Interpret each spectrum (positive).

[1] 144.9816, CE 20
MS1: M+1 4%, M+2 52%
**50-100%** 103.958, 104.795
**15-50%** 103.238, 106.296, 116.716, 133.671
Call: Likely inorganic or metal-containing ion. This scan alone may not settle the call. Confidence 0.77. Retention time: 13.1 min.

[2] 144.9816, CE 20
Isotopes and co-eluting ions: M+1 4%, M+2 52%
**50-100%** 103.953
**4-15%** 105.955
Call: Likely inorganic or metal-containing ion. This scan alone may not settle the call. Confidence 0.78. Retention time: 13.1 min.

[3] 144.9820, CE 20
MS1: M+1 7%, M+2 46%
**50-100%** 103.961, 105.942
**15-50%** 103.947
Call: Tentative composition C5H2N2NaS+. This scan alone may not settle the call. Some main peaks are unassigned, so the spectrum may be mixed. Retention time: 13.1 min.

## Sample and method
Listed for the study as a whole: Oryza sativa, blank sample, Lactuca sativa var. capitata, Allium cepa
Instrument: Waters Xevo G2 Q-Tof
Sample metadata: organism: Zea mays subsp. Mays; tissue: seed
Project: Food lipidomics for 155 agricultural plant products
